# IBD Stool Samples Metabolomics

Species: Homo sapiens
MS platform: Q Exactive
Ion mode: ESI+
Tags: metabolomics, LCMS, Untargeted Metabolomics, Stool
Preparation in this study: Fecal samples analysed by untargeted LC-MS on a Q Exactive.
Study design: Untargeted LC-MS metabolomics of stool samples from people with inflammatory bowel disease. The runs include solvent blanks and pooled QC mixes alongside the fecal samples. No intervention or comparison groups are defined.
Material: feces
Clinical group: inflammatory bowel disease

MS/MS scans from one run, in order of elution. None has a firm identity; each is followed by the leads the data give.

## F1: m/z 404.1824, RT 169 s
**major** 70.0655 [C4H8N+]
**moderate** 404.1819 [C20H26N3O6+ precursor], 112.0871 [C5H10N3+]
**minor** 133.0652 [C9H9O+], 191.0708 [C11H11O3+], 86.0966 [C5H12N+], 71.0688, 123.0444, 149.0598, 271.0962, 72.0811
ID: Ion formula probably C20H26N3O6+. Another ion of the same compound would help confirm this. (p = 0.61)

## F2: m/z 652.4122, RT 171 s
**major** 89.0598 [C4H9O2+ from *CCOCCO], 133.0862 [C6H13O3+ from *CCOCCOCCO]
**minor** 87.0442 [C4H7O2+], 177.1125 [C8H17O4+ from *CCOCCOCCOCCO], 86.0966, 70.0655, 72.0811, 90.0632, 136.0761, 129.1026, 134.0897, 84.0810, 120.0811, 131.0710
ID: [M+NH4]+ of C28H58O15, probably HO-PEG14-OH, OCCOCCOCCOCCOCCOCCOCCOCCOCCOCCOCCOCCOCCOCCO. Likely class: Organooxygen compounds. (p = 0.83).
Structure candidates for C28H58O15 [M+NH4]+, most likely first: 0.83 HO-PEG14-OH, OCCOCCOCCOCCOCCOCCOCCOCCOCCOCCOCCOCCOCCOCCO | 0.17 something else

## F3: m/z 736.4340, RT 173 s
**major** 89.0598 [C4H9O2+]
**moderate** 133.0863 [C6H13O3+], 87.0441 [C4H7O2+], 86.0965, 99.0442 [C5H7O2+], 70.0655, 155.0706 [C8H11O3+], 136.0760
**minor** 72.0811, 69.0339 [C4H5O+], 129.1026, 111.0443 [C6H7O2+], 83.0493 [C5H7O+], 84.0809
ID: Ion formula probably C32H66NO17+. (p = 0.88)

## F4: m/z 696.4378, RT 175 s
**major** 89.0598 [C4H9O2+], 133.0862 [C6H13O3+]
**moderate** 86.0967, 359.1584 [C16H25NO8+•], 70.0656, 91.8892
**minor** 120.0811, 72.0812, 360.1605, 87.0442 [C4H7O2+], 136.0763, 129.1027, 84.0809, 177.1124 [C8H17O4+]
ID: Ion formula probably C30H66NO16+. (p = 0.67)

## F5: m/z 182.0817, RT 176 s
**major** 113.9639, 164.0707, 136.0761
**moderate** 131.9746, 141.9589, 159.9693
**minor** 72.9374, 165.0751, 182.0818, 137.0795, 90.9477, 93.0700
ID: Ion formula probably C9H12NO3+. Some main peaks are unassigned, so the spectrum may be mixed.

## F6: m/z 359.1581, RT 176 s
**major** 235.1442 [C13H19N2O2+], 206.1179 [C12H16NO2+], 359.1580 [C17H24N2NaO5+ precursor], 218.1177 [C13H16NO2+], 86.0965 [C5H12N+]
**moderate** 204.0635 [C9H11NNaO3+], 133.0652 [C9H9O+], 199.1810, 166.0865 [C9H12NO2+], 70.0655 [C4H8N+]
**minor** 217.1338 [C13H17N2O+], 291.1705 [C16H23N2O3+ loss of CHNaO2], 236.1476, 192.1023 [C11H14NO2+]
ID: Ion C17H24N2NaO5+, likely [M+Na]+ of C17H24N2O5; structure open. A better scan would help confirm this. (p = 0.73)

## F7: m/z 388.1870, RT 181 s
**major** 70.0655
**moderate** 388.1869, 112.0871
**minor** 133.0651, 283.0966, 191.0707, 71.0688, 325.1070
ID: Tentative formulas, best first: C20H26N3O5+ (90% of fragment height). Top candidate: [M+H]+ of C20H25N3O5. Assuming C20H26N3O5+: assigned ions: 283.0966 C17H15O4+, 191.0707 C11H11O3+, 133.0651 C9H9O+, 112.0871 C5H10N3+, 70.0655 C4H8N+. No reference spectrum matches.

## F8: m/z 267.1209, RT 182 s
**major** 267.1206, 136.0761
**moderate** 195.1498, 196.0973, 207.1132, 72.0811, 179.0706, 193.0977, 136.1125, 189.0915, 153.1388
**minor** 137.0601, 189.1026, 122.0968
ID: Ion formula probably C12H20NaO5+. Another ion of the same compound would help confirm this. Some main peaks are unassigned, so the spectrum may be mixed.

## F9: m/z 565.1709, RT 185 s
**major** 127.0393 [C6H7O3+], 133.0651 [C9H9O+]
**moderate** 163.0391 [C9H7O3+], 139.0394 [C7H7O3+], 271.0603 [C15H11O5+], 135.0444 [C8H7O2+], 247.0602 [C13H11O5+]
**minor** 259.0966 [C15H15O4+], 123.0443 [C7H7O2+], 277.1072 [C15H17O5+], 289.0708 [C15H13O6+], 395.1128 [C22H19O7+], 151.0392 [C8H7O3+], 134.0685
ID: Ion C30H29O11+, likely [M+H]+ of C30H28O11; structure open. (p = 0.78)

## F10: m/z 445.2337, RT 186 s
**major** 250.1439 [C14H20NO3+], 267.1705 [C14H23N2O3+], 72.0811 [C4H10N+], 137.0601 [C8H9O2+]
**moderate** 179.0706 [C10H11O3+], 445.2338 [C24H33N2O6+ precursor], 251.1473
**minor** 268.1740, 249.1600 [C14H21N2O2+], 138.0635, 86.0965, 89.0598, 73.0845, 114.0918
ID: [M+H]+ of C24H32N2O6; best candidate, uncertain: JBIR-94, COc1cc(CCC(=O)NCCCCNC(=O)CCc2ccc(O)c(OC)c2)ccc1O. Likely class: Phenols. (p = 0.70).
Structure candidates for C24H32N2O6 [M+H]+, most likely first: 0.70 JBIR-94, COc1cc(CCC(=O)NCCCCNC(=O)CCc2ccc(O)c(OC)c2)ccc1O | 0.30 something else

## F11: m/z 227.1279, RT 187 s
**major** 169.0862 [C9H13O3+ loss of C3H6O]
**moderate** 100.1122, 107.0857 [C8H11+], 163.1119 [C11H15O+ loss of CH2O2 + H2O], 121.1014 [C9H13+], 85.0650 [C5H9O+], 167.0706 [C9H11O3+ loss of C3H8O], 151.0755 [C9H11O2+ loss of C3H8O2], 97.0649 [C6H9O+], 95.0856 [C7H11+], 191.1073 [C12H15O2+ loss of 2 H2O], 209.1651, 181.1228 [C11H17O2+ loss of CH2O2]
**minor** 167.1068 [C10H15O2+ loss of C2H4O2]
ID: Ion C12H19O4+, likely [M+H]+ of C12H18O4; structure open. (p = 0.89)

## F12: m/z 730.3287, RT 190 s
**major** 161.0598 [C10H9O2+]
**moderate** 95.0492 [C6H7O+], 95.0128 [C5H3O2+], 359.1852 [C21H27O5+], 369.2064 [C23H29O4+], 187.0758 [C12H11O2+], 215.1067 [C14H15O2+], 175.0757 [C11H11O2+], 97.0285 [C5H5O2+], 133.0650 [C9H9O+]
**minor** 243.1015 [C15H15O3+], 81.0337 [C5H5O+], 157.1013 [C12H13+], 197.0965 [C14H13O+]
ID: Tentatively Nomilinic acid glycoside, CC(=O)OC(CC(=O)O)C1(C)C(C(C)(C)O)CC(=O)C2(C)C1CCC(C)(C(OC1OC(CO)C(O)C(O)C1O)c1ccoc1)C21OC1C(=O)O or a related isomer (C34H48O16, [M+NH4]+). (p = 0.51).
Structure candidates for C34H48O16 [M+NH4]+, most likely first: 0.40 Nomilinic acid glycoside, CC(=O)OC(CC(=O)O)C1(C)C(C(C)(C)O)CC(=O)C2(C)C1CCC(C)(C(OC1OC(CO)C(O)C(O)C1O)c1ccoc1)C21OC1C(=O)O | 0.60 something else

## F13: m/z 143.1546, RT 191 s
**major** 114.1154, 100.1122 [C6H14N+ loss of C2H5N]
**moderate** 84.9598, 72.0811 [C4H10N+ loss of C4H9N], 121.9664, 120.0238, 143.1547 [C8H19N2+ precursor]
**minor** 98.0965 [C6H12N+ loss of C2H7N], 102.9704, 85.0761 [C4H9N2+ loss of C4H10], 79.0181, 98.0601, 115.1187, 103.9558
ID: Ion C8H19N2+, likely [M+H]+ of C8H18N2; structure open. (p = 0.83)

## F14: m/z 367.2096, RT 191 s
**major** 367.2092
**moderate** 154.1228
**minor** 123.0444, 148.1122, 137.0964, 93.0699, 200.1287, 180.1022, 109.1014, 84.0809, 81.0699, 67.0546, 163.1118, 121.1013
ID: By mass alone: 163.1118 C11H15O+, 154.1228 C9H16NO+, 148.1122 C10H14N+, 137.0964 C9H13O+, 123.0444 C7H7O2+, 121.1013 C9H13+, 109.1014 C8H13+, 93.0699 C7H9+, 84.0809 C5H10N+, 81.0699 C6H9+, 67.0546 C5H7+. Commonly read as 84.0809 (lysine or pipecolate immonium), though other structures fit. Formula: undetermined. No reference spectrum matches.

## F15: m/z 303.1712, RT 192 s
**major** 180.1022 [C10H14NO2+]
**moderate** 124.0760 [C7H10NO+]
**minor** 189.0551 [C11H9O3+], 181.1056, 257.1285 [C15H17N2O2+ loss of C2H6O], 100.0758 [C5H10NO+], 303.1703 [C17H23N2O3+ precursor], 165.0547 [C9H9O3+], 133.0651, 95.0856, 258.1322, 138.0918, 229.1337, 107.0857
ID: Ion formula probably C17H23N2O3+. (p = 0.53)

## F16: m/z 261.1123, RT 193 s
**major** 189.0550 [C11H9O3+ loss of C4H8O], 227.1279, 191.1071 [C12H15O2+ loss of C3H2O2]
**moderate** 181.1226, 163.1119 [C11H15O+ loss of C4H2O3], 209.1176, 111.0442 [C6H7O2+]
**minor** 243.1017 [C15H15O3+ loss of H2O], 190.0584, 216.1021, 131.0495 [C9H7O+], 153.1277, 109.1014 [C8H13+], 261.1120 [C15H17O4+ precursor]
ID: Ion formula probably C15H17O4+. (p = 0.58)

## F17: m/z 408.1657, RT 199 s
**major** 355.1179 [C20H19O6+ loss of 2 H2O + NH3]
**moderate** 313.1072 [C18H17O5+ loss of C2H9NO3], 356.1212, 373.1282 [C20H21O7+ loss of H2O + NH3]
**minor** 281.0814 [C17H13O4+], 314.1108, 271.0961 [C16H15O4+], 374.1310, 282.1339 [C14H20NO5+], 81.0701, 357.1244, 282.0854, 216.1236, 283.1373
ID: [M+NH4]+ of C20H22O8; best candidate, uncertain: COc1cc(CCC(=O)O)cc(-c2cc(CCC(=O)O)cc(OC)c2O)c1O. Likely class: Phenylpropanoic acids. (p = 0.63).
Structure candidates for C20H22O8 [M+NH4]+, most likely first: 0.63 COc1cc(CCC(=O)O)cc(-c2cc(CCC(=O)O)cc(OC)c2O)c1O | 0.37 something else

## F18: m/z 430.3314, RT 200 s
**major** 430.3318 [C27H44NO3+ precursor]
**moderate** 306.0970, 193.1230 [C12H17O2+]
**minor** 124.0760 [C7H10NO+], 128.0710 [C6H10NO2+], 86.0966 [C5H12N+], 291.0974, 93.0700 [C7H9+], 81.0700 [C6H9+], 290.1028, 306.1336, 133.0653 [C9H9O+], 133.1015 [C10H13+], 414.1667
ID: Ion C27H44NO3+, likely [M+H]+ of C27H43NO3; structure open. A better scan would help confirm this. (p = 0.77)

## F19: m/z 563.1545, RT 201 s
**major** 133.0651 [C9H9O+], 287.0551 [C15H11O6+]
**moderate** 299.0559 [C16H11O6+]
**minor** 139.0392 [C7H7O3+], 259.0600 [C14H11O5+], 357.0970 [C19H17O7+], 288.0580, 134.0685, 127.0392 [C6H7O3+], 259.0968 [C15H15O4+], 247.0603 [C13H11O5+], 153.0184 [C7H5O4+], 271.0604 [C15H11O5+], 86.0965
ID: Ion C30H27O11+, likely [M+H]+ of C30H26O11; structure open. Likely class: Flavonoids. (p = 0.87)

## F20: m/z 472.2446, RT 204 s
**major** 180.1022 [C10H14NO2+]
**moderate** 347.1603 [C18H23N2O5+], 303.1705 [C17H23N2O3+]
**minor** 181.1056, 348.1638, 168.0657 [C8H10NO3+], 124.0760 [C7H10NO+], 304.1739
ID: Ion formula probably C25H34N3O6+. A better scan would help confirm this. (p = 0.79)

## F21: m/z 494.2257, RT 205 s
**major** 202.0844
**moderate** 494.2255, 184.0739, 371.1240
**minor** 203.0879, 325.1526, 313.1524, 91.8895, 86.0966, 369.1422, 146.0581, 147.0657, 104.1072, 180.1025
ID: By mass alone: 147.0657 C6H11O4+, 104.1072 C5H14NO+, 86.0966 C5H12N+. Formula: undetermined. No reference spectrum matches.

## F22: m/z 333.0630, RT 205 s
**major** 333.0630 [C12H14N4NaO4S+ precursor]
**minor** 273.2211, 81.0701 [C6H9+], 95.0855 [C7H11+], 147.1172, 255.2108, 131.0857 [C10H11+], 246.1127, 105.0700 [C8H9+], 144.0812 [C10H10N+], 93.0699 [C7H9+], 210.1129, 67.0547 [C5H7+], 315.2321
ID: Composition C12H14N4NaO4S+; not identified further. Likely class: Benzene and substituted derivatives. Another ion of the same compound would help confirm this. (p = 0.97)

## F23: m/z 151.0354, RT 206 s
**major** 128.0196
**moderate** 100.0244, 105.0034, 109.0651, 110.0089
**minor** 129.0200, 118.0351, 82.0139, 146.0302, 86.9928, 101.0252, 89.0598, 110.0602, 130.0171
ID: Likely magnesium adduct ion: MgC5H7N2O2+. (p = 0.79)

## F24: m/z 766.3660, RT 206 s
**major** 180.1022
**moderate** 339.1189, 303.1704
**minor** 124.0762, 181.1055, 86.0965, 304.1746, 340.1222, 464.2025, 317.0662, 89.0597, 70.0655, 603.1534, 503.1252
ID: By mass alone: 124.0762 C7H10NO+, 86.0965 C5H12N+. Formula: undetermined. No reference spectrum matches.

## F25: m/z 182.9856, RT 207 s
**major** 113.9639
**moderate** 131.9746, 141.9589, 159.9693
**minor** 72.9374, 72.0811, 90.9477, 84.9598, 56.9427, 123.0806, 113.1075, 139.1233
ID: Reads as inorganic or metal-containing ion. (p = 0.80)

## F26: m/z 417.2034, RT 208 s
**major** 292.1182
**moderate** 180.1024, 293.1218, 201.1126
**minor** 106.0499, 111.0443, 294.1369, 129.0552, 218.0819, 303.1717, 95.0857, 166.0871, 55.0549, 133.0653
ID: By mass alone: 166.0871 C9H12NO2+, 129.0552 C6H9O3+, 111.0443 C6H7O2+, 106.0499 C3H8NO3+, 95.0857 C7H11+, 55.0549 C4H7+. Tentative formulas, best first: C22H29N2O6+ (90% of fragment height). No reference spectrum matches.

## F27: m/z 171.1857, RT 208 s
**major** 100.1122 [C6H14N+ loss of C4H9N], 142.1468
**moderate** 113.1075 [C6H13N2+ loss of C4H10], 171.1859 [C10H23N2+ precursor]
**minor** 72.0811 [C4H10N+ loss of C6H13N], 89.0711, 86.0965 [C5H12N+ loss of C5H11N], 101.1156, 143.1499, 148.9773, 128.1436 [C8H18N+ loss of C2H5N], 72.0448, 88.9526, 130.9667
ID: Ion C10H23N2+, likely [M+H]+ of C10H22N2; structure open. (p = 0.89).
Structure candidates for C10H22N2 [M+H]+, most likely first: 0.17 N,N,N',N'-tetraethylethene-1,2-diamine, CCN(C=CN(CC)CC)CC | 0.83 something else

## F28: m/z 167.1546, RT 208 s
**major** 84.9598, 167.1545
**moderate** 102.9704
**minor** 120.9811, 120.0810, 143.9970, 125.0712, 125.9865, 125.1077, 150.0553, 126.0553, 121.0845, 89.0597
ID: Ion formula probably C10H19N2+. The call may need more than this one scan. Some main peaks are unassigned, so the spectrum may be mixed.

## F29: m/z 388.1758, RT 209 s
**major** 257.0810 [C15H13O4+]
**moderate** 337.0709, 355.0814, 258.0839, 227.0703 [C14H11O3+]
**minor** 81.0701, 183.0809, 93.0700, 70.0655, 343.1659, 159.1168, 145.1016, 95.0856, 121.1016
ID: Ion formula probably C21H26NO6+. (p = 0.55)
